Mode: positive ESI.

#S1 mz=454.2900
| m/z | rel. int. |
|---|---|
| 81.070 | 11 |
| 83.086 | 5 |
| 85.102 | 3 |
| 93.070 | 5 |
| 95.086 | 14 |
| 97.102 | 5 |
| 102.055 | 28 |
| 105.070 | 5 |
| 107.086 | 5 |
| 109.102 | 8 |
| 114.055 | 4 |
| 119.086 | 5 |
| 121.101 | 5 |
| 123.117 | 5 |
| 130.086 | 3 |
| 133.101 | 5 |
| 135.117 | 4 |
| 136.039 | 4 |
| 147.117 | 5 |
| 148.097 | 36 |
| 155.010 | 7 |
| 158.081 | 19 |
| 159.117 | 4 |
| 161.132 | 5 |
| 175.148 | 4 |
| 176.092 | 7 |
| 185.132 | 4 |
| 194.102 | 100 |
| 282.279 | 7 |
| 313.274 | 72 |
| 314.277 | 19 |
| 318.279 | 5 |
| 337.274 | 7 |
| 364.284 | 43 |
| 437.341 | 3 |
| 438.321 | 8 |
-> Fragments with one fitting formula: 158.081 C7H12NO3+, 148.097 C6H14NO3+, 119.086 C9H11+, 109.102 C8H13+, 107.086 C8H11+, 102.055 C4H8NO2+, 95.086 C7H11+, 81.070 C6H9+. Retention time: 5.2 min.

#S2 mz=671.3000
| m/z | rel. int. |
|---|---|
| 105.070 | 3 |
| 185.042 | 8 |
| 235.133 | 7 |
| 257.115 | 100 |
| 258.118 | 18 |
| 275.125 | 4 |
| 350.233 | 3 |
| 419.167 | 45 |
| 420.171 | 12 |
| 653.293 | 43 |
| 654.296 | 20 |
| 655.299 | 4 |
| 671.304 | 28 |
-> [M+Na]+ of C34H48O12; a weak lead is TPI A, CCCCCCCc1cc(OC(=O)c2c(CCCCCCC)cc(O)cc2OC2OC(CO)C(O)C(O)C2O)cc(O)c1C(=O)O or something close to it. Retention time: 5.2 min.
Possible structures for C34H48O12 [M+Na]+ (probability): CCCCCCCc1cc(OC(=O)c2c(CCCCCCC)cc(O)cc2OC2OC(C(O)CO)C(O)C2O)cc(O)c1C(=O)O 22% | TPI A, CCCCCCCc1cc(OC(=O)c2c(CCCCCCC)cc(O)cc2OC2OC(CO)C(O)C(O)C2O)cc(O)c1C(=O)O 16% | Arenicolin B, CCCCCCCc1cc(OC(=O)c2c(CCCCCCC)cc(O)c(C3OC(CO)C(O)C(O)C3O)c2O)cc(O)c1C(=O)O 4% | CCCCCCCc1cc(O)cc(O)c1C(=O)Oc1cc(CCCCCCC)c(C(=O)O)c(OC2OC(C(O)CO)C(O)C2O)c1 3% | none of these 55%
Peaks: 185.042: C6H10NaO5+ | 235.133: C14H19O3+ | 257.115: C14H18NaO3+ | 419.167: C20H28NaO8+ | 653.293: C34H46NaO11+ (loss of H2O) | 671.304: C34H48NaO12+ (precursor)

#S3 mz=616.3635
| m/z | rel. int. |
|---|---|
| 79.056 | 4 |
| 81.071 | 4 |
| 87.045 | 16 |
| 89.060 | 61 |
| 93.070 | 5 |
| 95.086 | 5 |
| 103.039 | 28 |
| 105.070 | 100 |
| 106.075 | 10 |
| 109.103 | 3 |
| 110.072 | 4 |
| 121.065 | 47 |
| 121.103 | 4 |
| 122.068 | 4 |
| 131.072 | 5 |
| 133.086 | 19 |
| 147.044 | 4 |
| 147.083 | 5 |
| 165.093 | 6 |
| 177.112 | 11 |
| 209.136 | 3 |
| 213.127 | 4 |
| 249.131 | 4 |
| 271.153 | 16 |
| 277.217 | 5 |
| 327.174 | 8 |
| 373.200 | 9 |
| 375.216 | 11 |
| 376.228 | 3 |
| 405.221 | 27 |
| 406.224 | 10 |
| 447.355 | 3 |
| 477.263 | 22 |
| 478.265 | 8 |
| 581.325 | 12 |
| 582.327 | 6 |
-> Fragments with one fitting formula: 133.086 C6H13O3+, 121.065 C8H9O+, 105.070 C8H9+, 103.039 C4H7O3+, 93.070 C7H9+, 89.060 C4H9O2+, 87.045 C4H7O2+. Often a marker: 133.086 (polyethylene glycol unit), 89.060 (polyethylene glycol unit); isomers are possible. Retention time: 5.3 min.

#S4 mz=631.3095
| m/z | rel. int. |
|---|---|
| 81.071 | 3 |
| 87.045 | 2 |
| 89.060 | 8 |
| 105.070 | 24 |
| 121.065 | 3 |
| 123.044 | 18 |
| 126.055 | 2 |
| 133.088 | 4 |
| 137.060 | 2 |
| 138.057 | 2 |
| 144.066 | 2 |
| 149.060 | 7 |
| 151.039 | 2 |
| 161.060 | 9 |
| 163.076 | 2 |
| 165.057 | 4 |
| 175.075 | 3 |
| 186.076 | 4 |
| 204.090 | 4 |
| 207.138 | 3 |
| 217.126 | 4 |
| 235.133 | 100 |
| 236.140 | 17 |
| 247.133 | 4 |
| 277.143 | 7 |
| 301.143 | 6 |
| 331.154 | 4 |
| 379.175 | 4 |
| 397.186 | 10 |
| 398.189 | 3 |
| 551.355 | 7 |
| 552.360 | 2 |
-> Fragments with one fitting formula: 123.044 C7H7O2+, 105.070 C8H9+, 89.060 C4H9O2+. Retention time: 5.3 min.

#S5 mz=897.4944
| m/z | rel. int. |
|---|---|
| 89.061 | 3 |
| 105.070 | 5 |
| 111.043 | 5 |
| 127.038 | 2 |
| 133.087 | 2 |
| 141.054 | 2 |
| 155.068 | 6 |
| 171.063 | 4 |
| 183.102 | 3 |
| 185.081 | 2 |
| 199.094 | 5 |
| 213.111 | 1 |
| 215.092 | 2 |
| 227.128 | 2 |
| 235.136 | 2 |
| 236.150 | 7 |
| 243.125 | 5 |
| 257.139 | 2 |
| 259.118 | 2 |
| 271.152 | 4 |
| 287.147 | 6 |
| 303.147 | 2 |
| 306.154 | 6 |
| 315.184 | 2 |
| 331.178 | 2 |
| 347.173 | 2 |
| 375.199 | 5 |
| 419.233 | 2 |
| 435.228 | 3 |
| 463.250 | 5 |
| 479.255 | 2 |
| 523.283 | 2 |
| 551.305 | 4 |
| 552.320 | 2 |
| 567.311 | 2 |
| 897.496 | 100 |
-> C48H74NaO14+; most likely C48H74O14 as [M+Na]+. No structure assigned. This ion alone may not settle the call. Retention time: 5.3 min.
Peaks: 105.070: C8H9+ | 111.043: C6H7O2+ | 127.038: C6H7O3+ | 141.054: C7H9O3+ | 155.068: C6H12NaO3+ | 171.063: C6H12NaO4+ | 183.102: C10H15O3+ | 185.081: C9H13O4+ | 199.094: C8H16NaO4+ | 215.092: C10H15O5+ | 227.128: C12H19O4+ | 257.139: C13H21O5+ | 259.118: C12H19O6+ | 271.152: C12H24NaO5+ | 287.147: C12H24NaO6+ | 375.199: C16H32NaO8+ | 463.250: C29H35O5+ | 897.496: C48H74NaO14+ (precursor)

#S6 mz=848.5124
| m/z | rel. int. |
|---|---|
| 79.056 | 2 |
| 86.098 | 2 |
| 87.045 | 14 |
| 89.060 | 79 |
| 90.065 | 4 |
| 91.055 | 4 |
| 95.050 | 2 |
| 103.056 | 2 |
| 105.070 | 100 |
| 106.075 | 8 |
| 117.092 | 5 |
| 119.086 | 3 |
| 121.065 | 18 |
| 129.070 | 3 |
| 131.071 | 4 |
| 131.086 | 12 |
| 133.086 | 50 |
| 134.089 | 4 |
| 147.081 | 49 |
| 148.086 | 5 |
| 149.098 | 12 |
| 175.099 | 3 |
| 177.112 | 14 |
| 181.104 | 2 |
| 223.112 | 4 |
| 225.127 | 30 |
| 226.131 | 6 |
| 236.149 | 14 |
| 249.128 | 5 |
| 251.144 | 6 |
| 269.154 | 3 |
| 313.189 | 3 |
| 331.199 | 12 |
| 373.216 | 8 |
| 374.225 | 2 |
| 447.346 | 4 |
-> C46H74NO13+; most likely C46H70O13 as [M+NH4]+. No structure assigned. Retention time: 5.3 min.
Possible structures for C46H70O13 [M+NH4]+ (probability): CC(OCCOCCOCCOCCOCCOCCOCCOCCOCCOCCOCCOCCOc1ccc(C(C)c2ccccc2)cc1)c1ccccc1 (in silico) 11% | none of these 89%
Peaks: 87.045: C4H7O2+ | 91.055: C7H7+ | 105.070: C8H9+ | 117.092: C6H13O2+ | 121.065: C8H9O+ | 131.071: C6H11O3+ | 131.086: C10H11+ | 147.081: C10H11O+ | 225.127: C16H17O+ | 236.149: C10H22NO5+ | 249.128: C18H17O+ | 251.144: C18H19O+ | 373.216: C26H29O2+ | 447.346: C28H47O4+

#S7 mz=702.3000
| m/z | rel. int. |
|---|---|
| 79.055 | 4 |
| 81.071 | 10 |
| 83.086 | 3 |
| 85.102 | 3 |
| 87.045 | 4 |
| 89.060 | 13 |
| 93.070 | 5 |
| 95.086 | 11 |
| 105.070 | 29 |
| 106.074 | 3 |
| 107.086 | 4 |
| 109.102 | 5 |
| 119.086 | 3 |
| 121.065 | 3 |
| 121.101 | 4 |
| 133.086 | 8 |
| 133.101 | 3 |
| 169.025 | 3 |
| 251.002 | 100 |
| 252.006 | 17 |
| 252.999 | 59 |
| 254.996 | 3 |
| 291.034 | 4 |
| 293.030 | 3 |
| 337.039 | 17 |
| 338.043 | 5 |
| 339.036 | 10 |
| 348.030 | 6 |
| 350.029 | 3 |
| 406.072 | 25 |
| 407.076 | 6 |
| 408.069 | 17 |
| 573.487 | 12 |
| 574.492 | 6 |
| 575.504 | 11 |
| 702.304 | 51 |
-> Fragments with one fitting formula: 133.086 C6H13O3+, 109.102 C8H13+, 105.070 C8H9+, 95.086 C7H11+, 93.070 C7H9+, 89.060 C4H9O2+, 81.071 C6H9+. Retention time: 5.3 min.

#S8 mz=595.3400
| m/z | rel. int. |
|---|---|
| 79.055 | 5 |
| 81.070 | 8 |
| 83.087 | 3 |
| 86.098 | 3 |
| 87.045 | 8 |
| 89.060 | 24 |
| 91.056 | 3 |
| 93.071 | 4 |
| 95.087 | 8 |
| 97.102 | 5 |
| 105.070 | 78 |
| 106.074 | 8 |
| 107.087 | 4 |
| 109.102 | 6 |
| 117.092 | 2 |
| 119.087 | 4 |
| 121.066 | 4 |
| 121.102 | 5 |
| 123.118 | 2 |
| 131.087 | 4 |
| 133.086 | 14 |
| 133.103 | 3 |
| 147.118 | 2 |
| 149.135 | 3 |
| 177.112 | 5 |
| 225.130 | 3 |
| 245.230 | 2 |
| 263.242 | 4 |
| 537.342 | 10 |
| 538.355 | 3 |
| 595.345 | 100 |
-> Fragments with one fitting formula: 133.086 C6H13O3+, 109.102 C8H13+, 105.070 C8H9+, 97.102 C7H13+, 89.060 C4H9O2+, 87.045 C4H7O2+, 81.070 C6H9+, 79.055 C6H7+. Often a marker: 133.086 (polyethylene glycol unit), 89.060 (polyethylene glycol unit); isomers are possible. Retention time: 5.3 min.

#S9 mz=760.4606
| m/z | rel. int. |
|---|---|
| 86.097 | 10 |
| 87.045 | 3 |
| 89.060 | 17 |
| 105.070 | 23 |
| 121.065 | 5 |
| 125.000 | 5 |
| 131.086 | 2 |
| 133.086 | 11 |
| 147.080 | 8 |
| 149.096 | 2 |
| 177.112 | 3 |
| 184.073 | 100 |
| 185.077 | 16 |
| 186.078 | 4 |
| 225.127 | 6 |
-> Fragments with one fitting formula: 133.086 C6H13O3+, 105.070 C8H9+, 89.060 C4H9O2+, 86.097 C5H12N+. Often a marker: 89.060 (polyethylene glycol unit); isomers are possible. Retention time: 5.3 min.

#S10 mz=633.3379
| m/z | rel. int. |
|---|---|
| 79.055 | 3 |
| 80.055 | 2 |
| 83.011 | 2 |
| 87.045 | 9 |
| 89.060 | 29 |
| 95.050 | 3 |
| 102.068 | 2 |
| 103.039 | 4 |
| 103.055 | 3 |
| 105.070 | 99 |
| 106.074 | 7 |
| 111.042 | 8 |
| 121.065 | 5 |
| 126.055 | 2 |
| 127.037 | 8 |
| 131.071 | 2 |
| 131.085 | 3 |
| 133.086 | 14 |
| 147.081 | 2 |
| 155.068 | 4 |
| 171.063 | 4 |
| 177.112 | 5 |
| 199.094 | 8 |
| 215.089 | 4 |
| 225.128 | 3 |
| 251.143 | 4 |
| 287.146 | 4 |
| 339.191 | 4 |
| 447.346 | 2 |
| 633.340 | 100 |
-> Ion formula probably C36H50NaO8+. This ion alone may not settle the call. Retention time: 5.3 min.
Peaks: 87.045: C4H7O2+ | 105.070: C8H9+ | 111.042: C4H8NaO2+ | 121.065: C8H9O+ | 127.037: C4H8NaO3+ | 155.068: C6H12NaO3+ | 199.094: C8H16NaO4+ | 251.143: C18H19O+ | 287.146: C12H24NaO6+ | 633.340: C36H50NaO8+ (precursor)

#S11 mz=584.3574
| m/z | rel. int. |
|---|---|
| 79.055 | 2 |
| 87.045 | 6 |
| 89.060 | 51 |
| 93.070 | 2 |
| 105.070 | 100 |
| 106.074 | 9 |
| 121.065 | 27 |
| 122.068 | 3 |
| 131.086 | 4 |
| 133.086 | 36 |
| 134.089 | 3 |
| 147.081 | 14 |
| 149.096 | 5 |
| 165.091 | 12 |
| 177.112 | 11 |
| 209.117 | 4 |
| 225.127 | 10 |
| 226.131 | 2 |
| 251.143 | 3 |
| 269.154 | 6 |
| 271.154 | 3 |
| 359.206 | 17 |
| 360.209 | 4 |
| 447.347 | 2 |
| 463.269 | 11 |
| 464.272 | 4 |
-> Ranked ion formulas (unconfirmed): C34H50NO7+ (score 0.76, explains 93%). If C34H50NO7+: assigned ions: 463.269 C26H39O7+, 359.206 C18H31O7+, 269.154 C18H21O2+, 225.127 C16H17O+, 165.091 C10H13O2+, 149.096 C10H13O+, 147.081 C10H11O+, 121.065 C8H9O+, 105.070 C8H9+, 87.045 C4H7O2+. Retention time: 5.4 min.

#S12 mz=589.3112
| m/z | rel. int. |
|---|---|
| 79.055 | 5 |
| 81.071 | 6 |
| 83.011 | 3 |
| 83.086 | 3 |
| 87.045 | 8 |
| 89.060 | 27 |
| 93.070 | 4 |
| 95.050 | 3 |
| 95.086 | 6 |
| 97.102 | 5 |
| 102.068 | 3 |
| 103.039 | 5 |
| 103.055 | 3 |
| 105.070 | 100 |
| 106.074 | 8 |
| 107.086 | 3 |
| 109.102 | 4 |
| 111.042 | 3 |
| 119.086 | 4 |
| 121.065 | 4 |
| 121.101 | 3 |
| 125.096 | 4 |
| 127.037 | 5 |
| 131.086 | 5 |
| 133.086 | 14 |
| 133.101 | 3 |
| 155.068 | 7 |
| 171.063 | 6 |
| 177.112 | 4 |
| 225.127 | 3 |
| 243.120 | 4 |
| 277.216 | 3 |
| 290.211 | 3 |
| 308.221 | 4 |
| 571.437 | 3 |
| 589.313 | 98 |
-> Fragments with one fitting formula: 133.086 C6H13O3+, 131.086 C10H11+, 105.070 C8H9+, 103.039 C4H7O3+, 95.086 C7H11+, 89.060 C4H9O2+, 87.045 C4H7O2+, 81.071 C6H9+, 79.055 C6H7+. Often a marker: 89.060 (polyethylene glycol unit); isomers are possible. Retention time: 5.4 min.

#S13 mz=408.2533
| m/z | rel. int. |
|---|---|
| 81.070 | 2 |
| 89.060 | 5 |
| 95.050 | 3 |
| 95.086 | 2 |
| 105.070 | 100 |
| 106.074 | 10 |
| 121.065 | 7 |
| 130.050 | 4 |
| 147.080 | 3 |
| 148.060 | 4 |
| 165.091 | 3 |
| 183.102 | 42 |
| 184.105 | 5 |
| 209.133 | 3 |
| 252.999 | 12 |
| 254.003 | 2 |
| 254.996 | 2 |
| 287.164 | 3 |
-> Ion formula probably C26H34NO3+. Retention time: 5.4 min.
Peaks: 105.070: C8H9+ | 121.065: C8H9O+ | 183.102: C10H15O3+

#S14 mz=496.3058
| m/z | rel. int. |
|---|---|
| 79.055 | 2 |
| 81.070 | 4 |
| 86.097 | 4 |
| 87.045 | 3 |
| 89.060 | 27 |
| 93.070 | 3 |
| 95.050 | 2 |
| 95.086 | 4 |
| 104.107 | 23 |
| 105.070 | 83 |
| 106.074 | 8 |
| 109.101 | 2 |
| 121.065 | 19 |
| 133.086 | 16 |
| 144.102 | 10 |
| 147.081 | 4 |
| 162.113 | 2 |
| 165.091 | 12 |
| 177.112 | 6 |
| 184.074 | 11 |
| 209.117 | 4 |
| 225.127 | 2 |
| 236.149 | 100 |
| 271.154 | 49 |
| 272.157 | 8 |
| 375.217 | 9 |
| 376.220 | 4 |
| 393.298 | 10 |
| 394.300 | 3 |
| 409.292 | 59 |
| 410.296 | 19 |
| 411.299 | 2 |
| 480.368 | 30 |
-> Fragments with one fitting formula: 133.086 C6H13O3+, 121.065 C8H9O+, 105.070 C8H9+, 104.107 C5H14NO+, 89.060 C4H9O2+. Often a marker: 133.086 (polyethylene glycol unit), 104.107 (choline), 89.060 (polyethylene glycol unit); isomers are possible. Retention time: 5.4 min.

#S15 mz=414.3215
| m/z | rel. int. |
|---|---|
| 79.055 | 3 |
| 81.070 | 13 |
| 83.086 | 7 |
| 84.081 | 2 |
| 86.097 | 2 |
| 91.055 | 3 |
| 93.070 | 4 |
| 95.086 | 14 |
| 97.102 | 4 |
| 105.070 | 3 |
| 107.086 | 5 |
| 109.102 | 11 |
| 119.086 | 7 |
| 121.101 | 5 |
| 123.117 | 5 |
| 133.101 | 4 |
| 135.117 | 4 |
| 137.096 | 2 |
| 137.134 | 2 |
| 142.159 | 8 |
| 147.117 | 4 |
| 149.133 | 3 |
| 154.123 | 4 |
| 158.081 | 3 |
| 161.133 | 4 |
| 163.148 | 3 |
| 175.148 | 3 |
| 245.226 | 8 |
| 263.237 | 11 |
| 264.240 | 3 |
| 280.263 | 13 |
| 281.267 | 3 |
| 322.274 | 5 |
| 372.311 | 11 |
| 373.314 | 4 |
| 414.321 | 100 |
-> C23H44NO5+; most likely C23H43NO5 as [M+H]+. No structure assigned. Retention time: 5.4 min.
Peaks: 79.055: C6H7+ | 81.070: C6H9+ | 83.086: C6H11+ | 84.081: C5H10N+ | 86.097: C5H12N+ | 91.055: C7H7+ | 93.070: C7H9+ | 95.086: C7H11+ | 97.102: C7H13+ | 105.070: C8H9+ | 107.086: C8H11+ | 109.102: C8H13+ | 119.086: C9H11+ | 133.101: C10H13+ | 135.117: C10H15+ | 137.096: C9H13O+ | 142.159: C9H20N+ | 147.117: C11H15+ | 149.133: C11H17+ | 154.123: C9H16NO+ | 158.081: C7H12NO3+ | 161.133: C12H17+ | 163.148: C12H19+ | 175.148: C13H19+ | 263.237: C18H31O+ | 280.263: C18H34NO+ | 322.274: C20H36NO2+ (loss of C3H8O3) | 372.311: C21H42NO4+ (loss of C2H2O) | 414.321: C23H44NO5+ (precursor)

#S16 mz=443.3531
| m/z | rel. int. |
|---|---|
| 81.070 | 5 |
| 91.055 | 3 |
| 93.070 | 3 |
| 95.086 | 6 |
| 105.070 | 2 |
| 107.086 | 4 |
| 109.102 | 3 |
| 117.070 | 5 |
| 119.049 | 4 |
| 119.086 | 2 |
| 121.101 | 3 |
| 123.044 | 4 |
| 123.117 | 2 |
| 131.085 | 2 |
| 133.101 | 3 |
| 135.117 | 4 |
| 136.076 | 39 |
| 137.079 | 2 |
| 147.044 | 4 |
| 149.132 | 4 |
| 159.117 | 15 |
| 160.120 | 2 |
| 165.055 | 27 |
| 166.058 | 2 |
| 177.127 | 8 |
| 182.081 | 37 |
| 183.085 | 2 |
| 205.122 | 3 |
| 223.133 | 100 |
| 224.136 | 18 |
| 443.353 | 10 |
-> Fragments with one fitting formula: 159.117 C12H15+, 136.076 C8H10NO+, 95.086 C7H11+. Often a marker: 136.076 (tyrosine immonium); isomers are possible. Retention time: 5.5 min.

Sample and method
Sample origin: Zea mays
Acquired on: Q-Exactive
Study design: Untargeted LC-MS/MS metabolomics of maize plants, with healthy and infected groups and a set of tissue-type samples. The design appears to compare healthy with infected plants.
Health: healthy
Method: Q-Exactive LC-MS/MS
Title: 3D-Maize I
